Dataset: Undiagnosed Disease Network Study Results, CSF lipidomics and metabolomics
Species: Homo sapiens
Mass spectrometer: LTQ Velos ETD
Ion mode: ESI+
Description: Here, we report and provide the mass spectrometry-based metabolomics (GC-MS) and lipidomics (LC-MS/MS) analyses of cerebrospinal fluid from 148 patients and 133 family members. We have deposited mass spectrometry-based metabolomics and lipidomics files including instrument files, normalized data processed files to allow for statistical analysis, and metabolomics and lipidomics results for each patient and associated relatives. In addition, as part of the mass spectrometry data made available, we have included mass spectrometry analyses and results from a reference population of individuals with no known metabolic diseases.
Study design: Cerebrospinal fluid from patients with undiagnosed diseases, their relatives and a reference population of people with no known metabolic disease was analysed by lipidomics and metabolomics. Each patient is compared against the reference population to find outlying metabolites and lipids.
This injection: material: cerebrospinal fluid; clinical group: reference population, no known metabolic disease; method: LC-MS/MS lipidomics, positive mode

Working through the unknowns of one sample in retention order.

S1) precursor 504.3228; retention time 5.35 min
Mid, 4–15 %: 319.1089 [C17H20O4P+]. High, 15–50 %: 487.2968 [C29H44O4P+ (loss of NH3)]. Top, > 50 %: 375.1716 [C21H28O4P+] 431.2341 [C25H36O4P+ (loss of C4H11N)].
Interpretation: Best ion formula, uncertain: C29H47NO4P+. (p = 0.59).
Chance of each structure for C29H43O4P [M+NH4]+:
  0.47 CC(C)(C)c1cc2c(c(C(C)(C)C)c1)OP(=O)(O)Oc1c(cc(C(C)(C)C)cc1C(C)(C)C)C2
  0.53 none of these

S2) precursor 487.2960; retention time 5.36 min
Mid, 4–15 %: 431.2342 [C25H36O4P+ (loss of C4H8)]. High, 15–50 %: 319.1089 [C17H20O4P+]. Top, > 50 %: 375.1716 [C21H28O4P+].
Interpretation: [M+H]+ of C29H43O4P; best candidate, uncertain: CC(C)(C)c1cc2c(c(C(C)(C)C)c1)OP(=O)(O)Oc1c(cc(C(C)(C)C)cc1C(C)(C)C)C2. (p = 0.54).
Chance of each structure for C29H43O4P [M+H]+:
  0.54 CC(C)(C)c1cc2c(c(C(C)(C)C)c1)OP(=O)(O)Oc1c(cc(C(C)(C)C)cc1C(C)(C)C)C2
  0.04 CC(C)(C)c1ccc2c(C(C)(C)C)c1Cc1c(C(C)(C)C)ccc(c1C(C)(C)C)OP(=O)(O)O2
  0.04 COP1(=O)Oc2c(cc(C(C)(C)C)cc2C(C)(C)C)-c2cc(C(C)(C)C)cc(C(C)(C)C)c2O1
  0.04 CC(C)(C)c1cc2c(c(C(C)(C)C)c1)Cc1c(cc(C(C)(C)C)cc1C(C)(C)C)OP(=O)(O)O2
  0.34 none of these

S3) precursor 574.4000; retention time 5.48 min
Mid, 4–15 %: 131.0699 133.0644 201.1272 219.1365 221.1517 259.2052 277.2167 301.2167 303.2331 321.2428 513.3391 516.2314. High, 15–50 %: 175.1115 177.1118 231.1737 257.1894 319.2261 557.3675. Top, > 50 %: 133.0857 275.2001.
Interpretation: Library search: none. Formula: undetermined. By mass alone: 133.0857 C6H13O3+, 131.0699 C6H11O3+.

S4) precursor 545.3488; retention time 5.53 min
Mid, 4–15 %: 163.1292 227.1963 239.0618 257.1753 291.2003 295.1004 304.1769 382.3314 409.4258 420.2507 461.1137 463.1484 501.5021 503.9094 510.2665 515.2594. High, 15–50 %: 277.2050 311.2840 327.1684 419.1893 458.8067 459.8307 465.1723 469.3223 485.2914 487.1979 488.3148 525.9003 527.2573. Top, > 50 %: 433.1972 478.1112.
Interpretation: Best ion formula, uncertain: C31H50N2O4P+. Another ion of the same compound would help confirm this. Some main peaks are unassigned, so the spectrum may be mixed.

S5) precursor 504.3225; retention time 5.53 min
Mid, 4–15 %: 319.1086 [C17H20O4P+]. High, 15–50 %: 487.2964 [C29H44O4P+ (loss of NH3)]. Top, > 50 %: 375.1716 [C21H28O4P+] 431.2341 [C25H36O4P+ (loss of C4H11N)].
Interpretation: Best ion formula, uncertain: C29H47NO4P+. (p = 0.59).
Chance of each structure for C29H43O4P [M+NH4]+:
  0.47 CC(C)(C)c1cc2c(c(C(C)(C)C)c1)OP(=O)(O)Oc1c(cc(C(C)(C)C)cc1C(C)(C)C)C2
  0.53 none of these

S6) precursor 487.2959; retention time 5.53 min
Mid, 4–15 %: 431.2342 [C25H36O4P+ (loss of C4H8)]. High, 15–50 %: 319.1090 [C17H20O4P+]. Top, > 50 %: 375.1717 [C21H28O4P+].
Interpretation: [M+H]+ of C29H43O4P; best candidate, uncertain: CC(C)(C)c1cc2c(c(C(C)(C)C)c1)OP(=O)(O)Oc1c(cc(C(C)(C)C)cc1C(C)(C)C)C2. (p = 0.54).
Chance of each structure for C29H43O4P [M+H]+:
  0.54 CC(C)(C)c1cc2c(c(C(C)(C)C)c1)OP(=O)(O)Oc1c(cc(C(C)(C)C)cc1C(C)(C)C)C2
  0.04 CC(C)(C)c1ccc2c(C(C)(C)C)c1Cc1c(C(C)(C)C)ccc(c1C(C)(C)C)OP(=O)(O)O2
  0.04 COP1(=O)Oc2c(cc(C(C)(C)C)cc2C(C)(C)C)-c2cc(C(C)(C)C)cc(C(C)(C)C)c2O1
  0.04 CC(C)(C)c1cc2c(c(C(C)(C)C)c1)Cc1c(cc(C(C)(C)C)cc1C(C)(C)C)OP(=O)(O)O2
  0.34 none of these

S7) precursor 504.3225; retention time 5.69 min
Mid, 4–15 %: 319.1091 [C17H20O4P+]. High, 15–50 %: 487.2961 [C29H44O4P+ (loss of NH3)]. Top, > 50 %: 375.1715 [C21H28O4P+] 431.2340 [C25H36O4P+ (loss of C4H11N)].
Interpretation: Best ion formula, uncertain: C29H47NO4P+. (p = 0.59).
Chance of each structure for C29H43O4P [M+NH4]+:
  0.47 CC(C)(C)c1cc2c(c(C(C)(C)C)c1)OP(=O)(O)Oc1c(cc(C(C)(C)C)cc1C(C)(C)C)C2
  0.53 none of these

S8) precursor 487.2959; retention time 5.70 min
Mid, 4–15 %: 431.2340 [C25H36O4P+ (loss of C4H8)]. High, 15–50 %: 319.1089 [C17H20O4P+]. Top, > 50 %: 375.1715 [C21H28O4P+].
Interpretation: [M+H]+ of C29H43O4P; best candidate, uncertain: CC(C)(C)c1cc2c(c(C(C)(C)C)c1)OP(=O)(O)Oc1c(cc(C(C)(C)C)cc1C(C)(C)C)C2. (p = 0.54).
Chance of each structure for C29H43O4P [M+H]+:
  0.54 CC(C)(C)c1cc2c(c(C(C)(C)C)c1)OP(=O)(O)Oc1c(cc(C(C)(C)C)cc1C(C)(C)C)C2
  0.04 CC(C)(C)c1ccc2c(C(C)(C)C)c1Cc1c(C(C)(C)C)ccc(c1C(C)(C)C)OP(=O)(O)O2
  0.04 COP1(=O)Oc2c(cc(C(C)(C)C)cc2C(C)(C)C)-c2cc(C(C)(C)C)cc(C(C)(C)C)c2O1
  0.04 CC(C)(C)c1cc2c(c(C(C)(C)C)c1)Cc1c(cc(C(C)(C)C)cc1C(C)(C)C)OP(=O)(O)O2
  0.34 none of these

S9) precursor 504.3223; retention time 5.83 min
Mid, 4–15 %: 319.1084 [C17H20O4P+]. High, 15–50 %: 487.2964 [C29H44O4P+ (loss of NH3)]. Top, > 50 %: 375.1714 [C21H28O4P+] 431.2337 [C25H36O4P+ (loss of C4H11N)].
Interpretation: Best ion formula, uncertain: C29H47NO4P+. (p = 0.59).
Chance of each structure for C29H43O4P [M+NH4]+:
  0.47 CC(C)(C)c1cc2c(c(C(C)(C)C)c1)OP(=O)(O)Oc1c(cc(C(C)(C)C)cc1C(C)(C)C)C2
  0.53 none of these

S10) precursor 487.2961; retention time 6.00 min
Mid, 4–15 %: 431.2340 [C25H36O4P+ (loss of C4H8)]. High, 15–50 %: 319.1088 [C17H20O4P+]. Top, > 50 %: 375.1715 [C21H28O4P+].
Interpretation: [M+H]+ of C29H43O4P; best candidate, uncertain: CC(C)(C)c1cc2c(c(C(C)(C)C)c1)OP(=O)(O)Oc1c(cc(C(C)(C)C)cc1C(C)(C)C)C2. Likely class: Organic phosphoric acids and derivatives. (p = 0.54).
Chance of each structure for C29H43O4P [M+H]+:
  0.54 CC(C)(C)c1cc2c(c(C(C)(C)C)c1)OP(=O)(O)Oc1c(cc(C(C)(C)C)cc1C(C)(C)C)C2
  0.04 CC(C)(C)c1ccc2c(C(C)(C)C)c1Cc1c(C(C)(C)C)ccc(c1C(C)(C)C)OP(=O)(O)O2
  0.04 COP1(=O)Oc2c(cc(C(C)(C)C)cc2C(C)(C)C)-c2cc(C(C)(C)C)cc(C(C)(C)C)c2O1
  0.04 CC(C)(C)c1cc2c(c(C(C)(C)C)c1)Cc1c(cc(C(C)(C)C)cc1C(C)(C)C)OP(=O)(O)O2
  0.34 none of these

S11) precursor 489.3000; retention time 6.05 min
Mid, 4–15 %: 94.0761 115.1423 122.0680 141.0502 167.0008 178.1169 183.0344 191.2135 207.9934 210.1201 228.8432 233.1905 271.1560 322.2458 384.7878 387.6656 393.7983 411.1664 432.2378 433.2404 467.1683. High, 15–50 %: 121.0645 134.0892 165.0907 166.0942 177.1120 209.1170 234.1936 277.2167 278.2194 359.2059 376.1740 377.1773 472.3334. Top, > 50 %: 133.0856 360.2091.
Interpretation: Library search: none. Formula: undetermined. By mass alone: 133.0856 C6H13O3+, 121.0645 C8H9O+.

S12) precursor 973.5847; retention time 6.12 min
Mid, 4–15 %: 319.1089 [C17H20O4P+] 487.2969 [C29H44O4P+]. High, 15–50 %: 431.2343 [C25H36O4P+]. Top, > 50 %: 375.1718 [C21H28O4P+].
Interpretation: Best ion formula, uncertain: C58H87O8P2+. (p = 0.83).
Chance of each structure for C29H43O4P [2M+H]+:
  0.30 CC(C)(C)c1cc2c(c(C(C)(C)C)c1)OP(=O)(O)Oc1c(cc(C(C)(C)C)cc1C(C)(C)C)C2
  0.70 none of these

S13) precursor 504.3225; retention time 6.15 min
Mid, 4–15 %: 319.1094 [C17H20O4P+]. High, 15–50 %: 487.2968 [C29H44O4P+ (loss of NH3)]. Top, > 50 %: 375.1717 [C21H28O4P+] 431.2338 [C25H36O4P+ (loss of C4H11N)].
Interpretation: Best ion formula, uncertain: C29H47NO4P+. (p = 0.59).
Chance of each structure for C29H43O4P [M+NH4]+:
  0.47 CC(C)(C)c1cc2c(c(C(C)(C)C)c1)OP(=O)(O)Oc1c(cc(C(C)(C)C)cc1C(C)(C)C)C2
  0.53 none of these

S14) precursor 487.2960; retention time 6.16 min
Mid, 4–15 %: 431.2338 [C25H36O4P+ (loss of C4H8)]. High, 15–50 %: 319.1086 [C17H20O4P+]. Top, > 50 %: 375.1714 [C21H28O4P+].
Interpretation: [M+H]+ of C29H43O4P; best candidate, uncertain: CC(C)(C)c1cc2c(c(C(C)(C)C)c1)OP(=O)(O)Oc1c(cc(C(C)(C)C)cc1C(C)(C)C)C2. (p = 0.54).
Chance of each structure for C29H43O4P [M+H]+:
  0.54 CC(C)(C)c1cc2c(c(C(C)(C)C)c1)OP(=O)(O)Oc1c(cc(C(C)(C)C)cc1C(C)(C)C)C2
  0.04 CC(C)(C)c1ccc2c(C(C)(C)C)c1Cc1c(C(C)(C)C)ccc(c1C(C)(C)C)OP(=O)(O)O2
  0.04 COP1(=O)Oc2c(cc(C(C)(C)C)cc2C(C)(C)C)-c2cc(C(C)(C)C)cc(C(C)(C)C)c2O1
  0.04 CC(C)(C)c1cc2c(c(C(C)(C)C)c1)Cc1c(cc(C(C)(C)C)cc1C(C)(C)C)OP(=O)(O)O2
  0.34 none of these

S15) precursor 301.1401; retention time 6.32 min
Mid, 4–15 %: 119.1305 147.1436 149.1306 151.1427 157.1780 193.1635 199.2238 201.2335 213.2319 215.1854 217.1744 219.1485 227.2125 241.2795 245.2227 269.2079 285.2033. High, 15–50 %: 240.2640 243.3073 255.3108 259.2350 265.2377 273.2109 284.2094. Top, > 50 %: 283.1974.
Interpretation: Ion formula C16H22NaO4+; adduct and structure open. Another ion of the same compound would help confirm this.

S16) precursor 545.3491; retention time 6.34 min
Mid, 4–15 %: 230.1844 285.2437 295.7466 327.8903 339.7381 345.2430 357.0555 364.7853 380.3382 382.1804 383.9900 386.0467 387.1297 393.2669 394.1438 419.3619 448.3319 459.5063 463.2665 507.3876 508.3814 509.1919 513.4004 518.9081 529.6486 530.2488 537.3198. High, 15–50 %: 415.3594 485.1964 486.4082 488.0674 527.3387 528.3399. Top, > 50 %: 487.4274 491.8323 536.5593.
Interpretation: Best ion formula, uncertain: C31H50N2O4P+. Another ion of the same compound would help confirm this. Some main peaks are unassigned, so the spectrum may be mixed.
